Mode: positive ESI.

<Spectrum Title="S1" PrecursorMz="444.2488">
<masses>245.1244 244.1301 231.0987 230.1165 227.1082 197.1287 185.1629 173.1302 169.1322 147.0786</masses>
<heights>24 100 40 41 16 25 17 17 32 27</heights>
<label>"C9H17N4O4+" "C10H18N3O4+" "C9H15N2O5+" "C14H16NO2+" "C15H15O2+" "C10H17N2O2+" "" "C8H17N2O2+" "" ""</label>
</Spectrum>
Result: C19H34N5O7+; most likely C19H33N5O7 as [M+H]+. No structure assigned. This scan alone may not settle the call. (p = 0.89). Retention 119 s.
Possible structures for C19H33N5O7 [M+H]+ (probability): 0.06 CC(C)C(NC(=O)C(N)C(C)O)C(=O)N1CCCC1C(=O)NC(CCC(N)=O)C(=O)O (in silico); 0.04 CCC(C)C(NC(=O)C(N)CO)C(=O)N1CCCC1C(=O)NC(CCC(N)=O)C(=O)O (in silico); 0.90 none of these

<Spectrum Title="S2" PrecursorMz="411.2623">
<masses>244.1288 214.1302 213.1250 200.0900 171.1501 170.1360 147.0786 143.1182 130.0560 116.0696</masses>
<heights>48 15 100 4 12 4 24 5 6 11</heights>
<label>"C10H18N3O4+" "" "" "" "C9H19N2O+" "" "" "C7H15N2O+" "" "C5H10NO2+"</label>
</Spectrum>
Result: [M+H]+ of C20H34N4O5; a weak lead is CC(C)C(N)C(=O)NC(C(=O)N1CCCC1C(=O)N1CCCC1C(=O)O)C(C)C or something close to it. This scan alone may not settle the call. (p = 0.54). Retention 119 s.
Possible structures for C20H34N4O5 [M+H]+ (probability): 0.54 CC(C)C(N)C(=O)NC(C(=O)N1CCCC1C(=O)N1CCCC1C(=O)O)C(C)C; 0.46 none of these

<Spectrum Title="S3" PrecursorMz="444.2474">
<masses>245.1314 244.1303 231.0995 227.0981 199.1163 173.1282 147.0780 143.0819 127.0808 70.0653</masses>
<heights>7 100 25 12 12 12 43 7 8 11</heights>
<label>"" "" "" "C5H15N4O6+" "" "C8H17N2O2+" "C5H11N2O3+" "C6H11N2O2+" "" "C4H8N+"</label>
</Spectrum>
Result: C19H34N5O7+; most likely C19H33N5O7 as [M+H]+. No structure assigned. This scan alone may not settle the call. (p = 0.90). Retention 121 s.
Possible structures for C19H33N5O7 [M+H]+ (probability): 0.07 CC(C)C(NC(=O)C(N)C(C)O)C(=O)N1CCCC1C(=O)NC(CCC(N)=O)C(=O)O (in silico); 0.05 CCC(C)C(NC(=O)C(N)CO)C(=O)N1CCCC1C(=O)NC(CCC(N)=O)C(=O)O (in silico); 0.88 none of these

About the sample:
Organism or sample type: Pseudomonas aeruginosa
MS platform: microTOF LC
Sample: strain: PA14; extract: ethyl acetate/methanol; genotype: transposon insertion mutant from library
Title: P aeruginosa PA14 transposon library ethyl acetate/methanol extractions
